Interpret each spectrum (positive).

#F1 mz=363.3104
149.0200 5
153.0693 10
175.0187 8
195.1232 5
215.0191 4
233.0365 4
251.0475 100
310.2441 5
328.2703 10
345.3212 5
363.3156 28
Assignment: Tentative composition C20H43O5+. This scan alone may not settle the call. It comes off at 115 s.

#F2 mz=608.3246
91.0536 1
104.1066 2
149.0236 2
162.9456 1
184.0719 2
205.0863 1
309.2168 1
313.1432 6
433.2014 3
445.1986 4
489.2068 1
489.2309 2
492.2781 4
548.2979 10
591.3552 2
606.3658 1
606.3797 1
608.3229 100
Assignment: Small ions: 104.1066 C5H14NO+, 91.0536 C7H7+. No formula scored well. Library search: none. It comes off at 116 s.

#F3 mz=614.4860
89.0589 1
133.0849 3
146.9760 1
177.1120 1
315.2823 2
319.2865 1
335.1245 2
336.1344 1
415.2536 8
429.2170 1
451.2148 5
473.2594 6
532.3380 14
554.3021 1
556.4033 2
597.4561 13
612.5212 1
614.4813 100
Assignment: C31H68NO10+; most likely C31H64O10 as [M+NH4]+. No structure assigned. It comes off at 116 s.

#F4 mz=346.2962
81.0701 5 C6H9+
83.0848 4 C6H11+
95.0861 4 C7H11+
121.1001 11 C9H13+
123.1154 5
135.1147 12
137.1322 5 C10H17+
149.1324 5 C11H17+
163.1484 4 C12H19+
219.2096 32 C16H27+
237.2210 64 C16H29O+
255.2303 15 C16H31O2+ loss of C3H9NO2
311.2583 100 C19H35O3+ loss of H2O + NH3
329.0079 5
329.2682 99 C19H37O4+ loss of NH3
346.2947 24 C19H40NO4+ (precursor)
Assignment: C19H40NO4+; most likely C19H36O4 as [M+NH4]+. No structure assigned. It comes off at 117 s.

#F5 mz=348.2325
91.0545 11 C7H7+
119.0850 100 C9H11+
307.1916 4
313.2697 9
331.2039 21 C24H27O+ loss of NH3
331.2759 10
348.2316 46 C24H30NO+ (precursor)
Assignment: C24H30NO+; most likely C24H26O as [M+NH4]+. No structure assigned. It comes off at 117 s.
Chance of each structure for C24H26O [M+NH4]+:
  2,4-Bis(1-methyl-1-phenylethyl)phenol, CC(C)(c1ccccc1)c1ccc(O)c(C(C)(C)c2ccccc2)c1, p=0.18
  3,5-bis(2-phenylpropan-2-yl)phenol, CC(C)(c1ccccc1)c1cc(O)cc(C(C)(C)c2ccccc2)c1, p=0.03
  none of these, p=0.79

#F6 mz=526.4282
71.0869 1
89.0596 4
132.1342 1
133.0861 7
177.1110 4
283.1806 3
327.2007 26 C14H31O8+
341.3017 4
385.2746 1
421.2830 1
508.2920 2
508.3946 1
508.4201 2 C27H58NO7+ loss of H2O
509.3974 21
526.4305 100 C27H60NO8+ (precursor)
Assignment: C27H60NO8+; most likely C27H56O8 as [M+NH4]+. No structure assigned. Likely class: Organooxygen compounds. This scan alone may not settle the call. It comes off at 118 s.

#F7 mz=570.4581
89.0602 2 C4H9O2+
133.0853 5 C6H13O3+
177.1116 3 C8H17O4+
184.0696 1
185.0714 1
221.1350 1
227.2353 2 C15H31O+
239.1548 1
275.2571 3 C16H35O3+
371.2261 11 C16H35O9+
494.3488 3
511.3558 4
512.3624 22
512.4411 1
540.3302 1
553.4284 13 C29H61O9+ loss of NH3
568.6572 1
570.4567 100 C29H64NO9+ (precursor)
Assignment: C29H64NO9+; most likely C29H60O9 as [M+NH4]+. No structure assigned. It comes off at 118 s.
Chance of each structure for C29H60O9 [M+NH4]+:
  CCCCCCCCCCCC(C)OCCOCCOCCOCCOCCOCCOCCOCCO, p=0.27
  CCCCCCCCCCCCCOCCOCCOCCOCCOCCOCCOCCOCCO, p=0.14
  CC(C)CCCCCCCCCCOCCOCCOCCOCCOCCOCCOCCOCCO, p=0.05
  none of these, p=0.54

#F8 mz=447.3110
95.0862 6 C7H11+
303.2307 100 C20H31O2+
321.2432 16 C20H33O3+
447.3092 54 C27H43O5+ (precursor)
Assignment: [M+H]+ of C27H42O5; best candidate, uncertain: CC(C)CCCC(C)C1CCC2C(=CC(=O)OC3(C)CCC(O)CC3=O)C(=O)CCC21C. It comes off at 126 s.
Chance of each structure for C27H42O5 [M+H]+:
  CC(C)CCCC(C)C1CCC2C(=CC(=O)OC3(C)CCC(O)CC3=O)C(=O)CCC21C, p=0.68
  none of these, p=0.32

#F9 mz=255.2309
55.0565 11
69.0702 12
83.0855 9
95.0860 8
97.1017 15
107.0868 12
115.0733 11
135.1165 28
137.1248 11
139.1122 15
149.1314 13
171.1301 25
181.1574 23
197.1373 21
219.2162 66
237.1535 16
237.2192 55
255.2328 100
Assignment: Composition C16H31O2+; not identified further. It comes off at 127 s.

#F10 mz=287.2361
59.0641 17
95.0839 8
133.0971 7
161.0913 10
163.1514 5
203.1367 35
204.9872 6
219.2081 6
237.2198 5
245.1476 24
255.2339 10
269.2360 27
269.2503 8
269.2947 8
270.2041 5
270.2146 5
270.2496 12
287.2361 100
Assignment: Composition C20H31O+; not identified further. This scan alone may not settle the call. It comes off at 127 s.

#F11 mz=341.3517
296.2943 65 C19H38NO+ loss of C2H7N
301.1392 3
341.3512 100 C21H45N2O+ (precursor)
Assignment: C21H45N2O+; most likely C21H44N2O as [M+H]+. No structure assigned. This scan alone may not settle the call. It comes off at 127 s.
Chance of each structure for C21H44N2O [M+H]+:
  N-[3-(dimethylamino)propyl]hexadecanamide, CCCCCCCCCCCCCCCC(=O)NCCCN(C)C, p=0.29
  none of these, p=0.71

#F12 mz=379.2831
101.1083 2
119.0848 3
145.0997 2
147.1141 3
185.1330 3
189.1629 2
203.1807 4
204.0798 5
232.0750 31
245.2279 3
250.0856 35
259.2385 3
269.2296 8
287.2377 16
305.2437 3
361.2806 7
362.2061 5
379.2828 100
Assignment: Composition C23H39O4+; not identified further. This scan alone may not settle the call. It comes off at 128 s.

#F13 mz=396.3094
119.0859 8 C9H11+
121.1003 8 C9H13+
133.1012 9 C10H13+
147.1170 7 C11H15+
171.1171 11 C13H15+
175.1481 7 C13H19+
185.1320 10 C14H17+
189.1623 9 C14H21+
199.1478 8 C15H19+
203.1788 16 C15H23+
245.2274 11 C18H29+
259.2411 7 C19H31+
269.2265 45 C20H29+
287.2358 69 C20H31O+
295.1933 32
361.2732 23 C23H37O3+ loss of H2O + NH3
379.2847 100 C23H39O4+ loss of NH3
396.3105 53 C23H42NO4+ (precursor)
Assignment: A weak lead: MG 20:4, C23H38O4, [M+NH4]+. It comes off at 128 s.

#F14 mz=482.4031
89.0597 4
133.0844 7
177.1098 4
240.0674 3
283.1753 10 C12H27O7+
341.3117 4
378.2418 3
421.2813 5
441.3013 3
465.3784 58 C25H53O7+ loss of NH3
482.4048 100 C25H56NO7+ (precursor)
Assignment: C25H56NO7+; most likely C25H52O7 as [M+NH4]+. No structure assigned. Likely class: Organooxygen compounds. This scan alone may not settle the call. It comes off at 129 s.
Chance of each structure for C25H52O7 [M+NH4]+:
  CCCCCCCCCCCCCOCCOCCOCCOCCOCCOCCO, p=0.18
  CCCCCCCCCCCC(C)OCCOCCOCCOCCOCCOCCO (in silico), p=0.08
  none of these, p=0.74

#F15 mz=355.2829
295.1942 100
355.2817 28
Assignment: Tentative composition C21H39O4+. This scan alone may not settle the call. Much of the strong signal is not assigned to this ion. It comes off at 130 s.

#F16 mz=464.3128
95.0852 1 C7H11+
292.3000 22 C20H38N+
303.2314 19 C20H31O2+
310.3101 14 C20H40NO+
320.2585 1 C20H34NO2+
321.2426 3 C20H33O3+
390.2775 3 C20H41NO4P+ loss of C3H6O2
446.3028 13 C23H45NO5P+ loss of H2O
447.3085 3
464.3136 100 C23H47NO6P+ (precursor)
Assignment: A weak lead: LPE O-18:2, C23H46NO6P, [M+H]+. It comes off at 131 s.

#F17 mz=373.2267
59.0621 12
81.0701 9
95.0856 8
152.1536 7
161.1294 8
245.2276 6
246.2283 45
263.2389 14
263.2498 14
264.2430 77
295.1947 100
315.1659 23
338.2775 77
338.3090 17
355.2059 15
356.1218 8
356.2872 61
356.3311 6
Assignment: Small ions: 95.0856 C7H11+, 81.0701 C6H9+. No formula scored well. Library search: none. It comes off at 133 s.

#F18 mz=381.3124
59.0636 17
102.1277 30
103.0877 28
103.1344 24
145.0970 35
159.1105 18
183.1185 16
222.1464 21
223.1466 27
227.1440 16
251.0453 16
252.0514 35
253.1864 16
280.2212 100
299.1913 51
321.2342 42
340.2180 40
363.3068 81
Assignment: Small ions: 102.1277 C6H16N+. No formula scored well. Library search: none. It comes off at 133 s.

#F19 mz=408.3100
81.0194 7
89.0595 4
149.0219 35 C8H5O3+
164.1052 6
167.0302 5
178.1203 5
195.1200 14
206.1501 8
221.1742 31 C11H25O4+
250.1773 42
251.0490 4
266.1642 7
266.1776 9
362.3065 16 C23H40NO2+ loss of CH2O2
391.2837 21 C24H39O4+ loss of NH3
391.3386 18
406.2882 4
408.3095 100 C24H42NO4+ (precursor)
Assignment: Composition C24H42NO4+; not identified further. Likely class: Benzene and substituted derivatives. This scan alone may not settle the call. It comes off at 136 s.

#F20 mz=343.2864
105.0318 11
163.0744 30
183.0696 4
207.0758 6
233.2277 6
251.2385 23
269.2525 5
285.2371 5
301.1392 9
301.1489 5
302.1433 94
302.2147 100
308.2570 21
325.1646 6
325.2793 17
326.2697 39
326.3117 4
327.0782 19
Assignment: Tentative composition C20H39O4+. This scan alone may not settle the call. Much of the strong signal is not assigned to this ion. It comes off at 137 s.

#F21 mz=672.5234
89.0613 1
133.0861 2 C6H13O3+
295.1931 4 C20H25NO+•
296.1948 5
329.3060 1 C20H41O3+
356.2293 2 C15H34NO8+
459.2783 2 C20H43O11+
489.3542 1
551.4335 2
551.4550 1
552.4401 11 C33H60O6+•
612.4333 2
612.4604 2
612.4865 2
613.3674 1
654.3819 1
655.4955 13 C34H71O11+ loss of NH3
672.5236 100 C34H74NO11+ (precursor)
Assignment: Tentative composition C34H74NO11+. This scan alone may not settle the call. It comes off at 139 s.

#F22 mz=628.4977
89.0604 1 C4H9O2+
133.0847 2 C6H13O3+
149.0227 1 C8H5O3+
177.1112 1 C8H17O4+
221.1383 1 C10H21O5+
279.1559 3
285.2772 1 C18H37O2+
329.3036 1 C20H41O3+
377.2591 1
415.2562 2
487.3668 1
568.2922 1
570.3665 1
585.3210 1
611.4713 20 C32H67O10+ loss of NH3
628.4946 100 C32H70NO10+ (precursor)
Assignment: C32H70NO10+; most likely C32H66O10 as [M+NH4]+. No structure assigned. It comes off at 147 s.
Chance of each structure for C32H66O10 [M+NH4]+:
  CCCCCCCCCCCCCCOCCOCCOCCOCCOCCOCCOCCOCCOCCO, p=0.46
  none of these, p=0.54

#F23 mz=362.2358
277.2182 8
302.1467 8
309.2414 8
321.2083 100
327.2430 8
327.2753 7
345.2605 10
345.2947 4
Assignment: Formula candidates: C18H36NO4S+ (score 0.51, explains 43%). Top candidate: [M+H]+ of C18H35NO4S. Under C18H36NO4S+: fragment formulas: 321.2083 C16H33O4S+, 277.2182 C15H33O2S+. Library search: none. It comes off at 148 s.

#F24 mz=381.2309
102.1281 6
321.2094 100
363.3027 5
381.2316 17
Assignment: Mass differences fit C2H4O2 to 321.2094. Small ions: 102.1281 C6H16N+. No formula scored well. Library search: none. It comes off at 148 s.

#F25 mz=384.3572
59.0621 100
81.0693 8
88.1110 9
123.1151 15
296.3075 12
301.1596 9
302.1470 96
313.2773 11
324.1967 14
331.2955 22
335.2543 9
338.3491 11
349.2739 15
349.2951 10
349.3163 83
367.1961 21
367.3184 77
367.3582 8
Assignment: Tentative composition C22H46N3O2+. This scan alone may not settle the call. It comes off at 149 s.

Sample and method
Organism or sample type: Mus musculus
Study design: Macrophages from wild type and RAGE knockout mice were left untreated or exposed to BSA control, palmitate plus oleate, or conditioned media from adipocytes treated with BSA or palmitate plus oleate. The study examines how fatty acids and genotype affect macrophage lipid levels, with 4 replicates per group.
Sample metadata: treatment: adipocyte conditioned medium, BSA; material: macrophages; method: QTOF positive mode; genotype: RAGE knockout
Title: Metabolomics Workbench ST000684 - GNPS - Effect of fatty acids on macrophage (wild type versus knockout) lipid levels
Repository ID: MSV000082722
